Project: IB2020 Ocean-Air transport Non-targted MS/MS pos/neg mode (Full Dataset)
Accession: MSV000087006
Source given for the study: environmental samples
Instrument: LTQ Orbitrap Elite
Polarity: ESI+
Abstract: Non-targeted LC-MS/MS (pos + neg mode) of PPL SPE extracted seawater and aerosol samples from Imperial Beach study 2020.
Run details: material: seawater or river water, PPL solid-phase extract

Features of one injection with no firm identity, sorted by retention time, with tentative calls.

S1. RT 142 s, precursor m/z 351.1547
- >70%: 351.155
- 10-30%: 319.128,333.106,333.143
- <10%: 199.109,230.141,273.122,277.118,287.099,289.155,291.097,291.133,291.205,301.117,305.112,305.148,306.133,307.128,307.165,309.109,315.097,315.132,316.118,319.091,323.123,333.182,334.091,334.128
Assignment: Best ion formula, uncertain: C17H23N2O6+.
Peak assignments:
- 273.122 = C15H17N2O3+ loss of C2H6O3
- 277.118 = C14H17N2O4+ loss of C3H6O2
- 291.097 = C14H15N2O5+ loss of C3H8O
- 291.133 = C15H19N2O4+ loss of C2H4O2
- 301.117 = C16H17N2O4+ loss of CH6O2
- 305.112 = C15H17N2O5+ loss of C2H6O
- 305.148 = C16H21N2O4+ loss of CH2O2
- 306.133 = C16H20NO5+ loss of CH3NO
- 307.128 = C15H19N2O5+ loss of C2H4O
- 315.132 = C17H19N2O4+ loss of 2 H2O
- 319.128 = C16H19N2O5+ loss of CH4O
- 323.123 = C15H19N2O6+ loss of C2H4
- 333.143 = C17H21N2O5+ loss of H2O
- 351.155 = precursor

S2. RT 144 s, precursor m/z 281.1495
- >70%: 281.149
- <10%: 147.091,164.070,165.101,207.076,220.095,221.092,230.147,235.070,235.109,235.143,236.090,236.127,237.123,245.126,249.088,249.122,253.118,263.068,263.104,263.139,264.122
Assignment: Best ion formula, uncertain: C14H21N2O4+.
Peak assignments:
- 147.091 = C9H11N2+
- 164.070 = C9H10NO2+
- 165.101 = C9H13N2O+
- 207.076 = C10H11N2O3+ loss of C4H10O
- 220.095 = C12H14NO3+ loss of C2H7NO
- 235.143 = C13H19N2O2+ loss of CH2O2
- 236.090 = C12H14NO4+ loss of C2H7N
- 236.127 = C13H18NO3+ loss of CH3NO
- 237.123 = C12H17N2O3+ loss of C2H4O
- 249.122 = C13H17N2O3+ loss of CH4O
- 263.139 = C14H19N2O3+ loss of H2O
- 264.122 = C14H18NO4+ loss of NH3
- 281.149 = precursor

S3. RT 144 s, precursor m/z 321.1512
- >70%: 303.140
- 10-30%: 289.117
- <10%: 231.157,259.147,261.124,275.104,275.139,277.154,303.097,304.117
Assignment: Formula candidates: C18H25O3S+, score 0.24. Precursor loses H2O to 303.140.

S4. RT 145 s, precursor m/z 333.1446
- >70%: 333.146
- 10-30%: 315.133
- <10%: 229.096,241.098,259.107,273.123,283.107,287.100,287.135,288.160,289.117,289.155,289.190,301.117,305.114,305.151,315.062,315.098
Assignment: Precursor loses H2O to 315.133, CH4O to 301.117.

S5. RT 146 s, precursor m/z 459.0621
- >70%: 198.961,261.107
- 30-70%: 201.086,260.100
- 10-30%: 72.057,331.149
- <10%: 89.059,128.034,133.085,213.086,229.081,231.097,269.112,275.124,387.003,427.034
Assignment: Formula candidates: C18H20ClN2O8S+, score 0.11.

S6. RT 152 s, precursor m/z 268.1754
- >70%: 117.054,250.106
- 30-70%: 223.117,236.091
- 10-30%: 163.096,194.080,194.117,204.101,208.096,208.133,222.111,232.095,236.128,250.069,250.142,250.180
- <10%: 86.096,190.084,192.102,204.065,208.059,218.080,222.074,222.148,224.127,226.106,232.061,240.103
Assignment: Ion formula C11H26NO6+; adduct and structure open. A better scan would help confirm this.

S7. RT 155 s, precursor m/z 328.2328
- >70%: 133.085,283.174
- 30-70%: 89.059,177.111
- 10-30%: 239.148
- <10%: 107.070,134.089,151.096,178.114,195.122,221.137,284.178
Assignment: [M+NH4]+ of C14H30O7; best candidate, uncertain: CCOCCOCCOCCOCCOCCOCCO. Class: Organooxygen compounds.
Peak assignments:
- 89.059 = C4H9O2+
- 107.070 = C4H11O3+
- 133.085 = C6H13O3+
- 151.096 = C6H15O4+
- 177.111 = C8H17O4+
- 195.122 = C8H19O5+
- 239.148 = C10H23O6+ loss of C4H11NO
- 283.174 = C12H27O7+ loss of C2H7N
Candidates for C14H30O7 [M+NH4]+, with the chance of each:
- CCOCCOCCOCCOCCOCCOCCO: 0.63
- none of these: 0.37

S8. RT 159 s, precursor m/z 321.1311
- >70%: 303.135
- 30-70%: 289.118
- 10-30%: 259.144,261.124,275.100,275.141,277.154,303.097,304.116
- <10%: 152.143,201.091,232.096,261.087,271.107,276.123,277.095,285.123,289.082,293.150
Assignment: Best ion formula, uncertain: C15H22NaO6+. The call may need more than this one scan.

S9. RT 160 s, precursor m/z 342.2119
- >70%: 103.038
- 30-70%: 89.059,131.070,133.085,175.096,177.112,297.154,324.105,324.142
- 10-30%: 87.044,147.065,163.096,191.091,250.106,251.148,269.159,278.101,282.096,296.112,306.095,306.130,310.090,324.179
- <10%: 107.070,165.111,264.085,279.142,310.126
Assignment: Tentatively CCOC(=O)COCCOCCOCCOCCOCCO or a related isomer (C14H28O8, [M+NH4]+).
Peak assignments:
- 87.044 = C4H7O2+
- 89.059 = C4H9O2+
- 103.038 = C4H7O3+
- 107.070 = C4H11O3+
- 131.070 = C6H11O3+
- 133.085 = C6H13O3+
- 147.065 = C6H11O4+
- 163.096 = C7H15O4+
- 165.111 = C7H17O4+
- 175.096 = C8H15O4+
- 177.112 = C8H17O4+
- 251.148 = C11H23O6+ loss of C3H9NO2
- 269.159 = C11H25O7+ loss of C3H7NO
- 279.142 = C12H23O7+ loss of C2H9NO
Candidates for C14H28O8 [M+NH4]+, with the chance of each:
- CCOC(=O)COCCOCCOCCOCCOCCO: 0.42
- none of these: 0.58

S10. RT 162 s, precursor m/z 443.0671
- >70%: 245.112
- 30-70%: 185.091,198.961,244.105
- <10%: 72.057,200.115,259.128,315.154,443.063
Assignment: Formula candidates: C18H20ClN2O7S+, score 0.17.

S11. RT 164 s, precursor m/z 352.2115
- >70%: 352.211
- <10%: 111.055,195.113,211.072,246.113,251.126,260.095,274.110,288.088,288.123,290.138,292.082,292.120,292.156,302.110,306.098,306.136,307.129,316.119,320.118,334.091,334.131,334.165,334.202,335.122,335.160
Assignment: Best ion formula, uncertain: C19H30NO5+. The call may need more than this one scan.

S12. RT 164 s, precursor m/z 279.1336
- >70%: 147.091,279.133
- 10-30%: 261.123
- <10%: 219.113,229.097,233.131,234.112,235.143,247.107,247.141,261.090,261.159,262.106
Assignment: Tentatively alpha-ribazole, Cc1cc2ncn(C3OC(CO)C(O)C3O)c2cc1C or a related isomer (C14H18N2O4, [M+H]+).
Peak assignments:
- 147.091 = C9H11N2+
- 247.107 = C13H15N2O3+ loss of CH4O
- 261.123 = C14H17N2O3+ loss of H2O
- 279.133 = precursor
Candidates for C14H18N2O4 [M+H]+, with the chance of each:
- alpha-ribazole, Cc1cc2ncn(C3OC(CO)C(O)C3O)c2cc1C: 0.48
- none of these: 0.52

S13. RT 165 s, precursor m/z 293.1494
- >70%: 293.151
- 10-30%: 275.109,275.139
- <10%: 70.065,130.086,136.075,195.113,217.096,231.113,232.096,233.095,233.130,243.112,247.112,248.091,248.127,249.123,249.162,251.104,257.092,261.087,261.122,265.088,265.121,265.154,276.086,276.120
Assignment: Precursor loses CO to 265.154, CH4O to 261.122, CH3NO to 248.127. Small ions: 136.075 C8H10NO+, 130.086 C6H12NO2+. Commonly read as 136.075 (tyrosine immonium), though other structures fit.

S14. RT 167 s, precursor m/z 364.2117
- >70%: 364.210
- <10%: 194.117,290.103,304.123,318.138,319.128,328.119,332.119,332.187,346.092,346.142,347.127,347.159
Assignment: Ion formula C20H30NO5+; adduct and structure open. A better scan would help confirm this.

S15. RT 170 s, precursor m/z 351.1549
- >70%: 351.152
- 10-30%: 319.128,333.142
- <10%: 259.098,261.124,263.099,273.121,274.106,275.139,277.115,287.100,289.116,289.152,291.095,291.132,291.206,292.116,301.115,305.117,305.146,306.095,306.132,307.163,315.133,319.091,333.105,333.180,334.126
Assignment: Best ion formula, uncertain: C17H23N2O6+.

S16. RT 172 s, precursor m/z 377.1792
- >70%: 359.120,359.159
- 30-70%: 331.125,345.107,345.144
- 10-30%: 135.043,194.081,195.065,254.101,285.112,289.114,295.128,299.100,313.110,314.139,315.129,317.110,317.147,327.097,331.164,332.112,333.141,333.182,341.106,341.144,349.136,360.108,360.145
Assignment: Probably not a sample metabolite as such: calcium adduct ion, CaC15H33N2O4S+.

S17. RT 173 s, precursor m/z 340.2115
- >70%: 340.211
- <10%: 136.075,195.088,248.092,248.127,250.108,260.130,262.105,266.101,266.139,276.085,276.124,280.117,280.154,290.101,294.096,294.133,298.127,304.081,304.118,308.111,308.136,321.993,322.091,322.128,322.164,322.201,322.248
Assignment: Probably not a sample metabolite as such: calcium adduct ion, CaC12H34N3O5+.

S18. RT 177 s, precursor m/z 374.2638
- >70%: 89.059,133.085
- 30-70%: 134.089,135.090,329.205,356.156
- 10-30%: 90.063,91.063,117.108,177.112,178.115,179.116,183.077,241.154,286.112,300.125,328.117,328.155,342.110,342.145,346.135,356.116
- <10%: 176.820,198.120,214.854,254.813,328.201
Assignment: Precursor loses C2H7N to 329.205. Small ions: 133.085 C6H13O3+, 89.059 C4H9O2+. Commonly read as 133.085 (polyethylene glycol unit), 89.059 (polyethylene glycol unit), though other structures fit.

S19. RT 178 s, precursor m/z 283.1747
- >70%: 89.059,133.085
- 10-30%: 177.111,265.226
- <10%: 87.044,107.070,130.086,149.116,151.096,168.138,195.076,195.120,209.095,223.111,233.056,237.090,237.126,238.107,239.148,247.108,251.067,251.104,255.098,255.137,265.084,265.122,265.157,266.103
Assignment: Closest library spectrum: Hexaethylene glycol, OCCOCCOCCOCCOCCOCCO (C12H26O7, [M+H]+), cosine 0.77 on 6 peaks; too weak to name it. Formula candidates: C12H27O7+, score 0.49. Small ions: 133.085 C6H13O3+, 107.070 C4H11O3+, 89.059 C4H9O2+. Commonly read as 133.085 (polyethylene glycol unit), 89.059 (polyethylene glycol unit), though other structures fit.
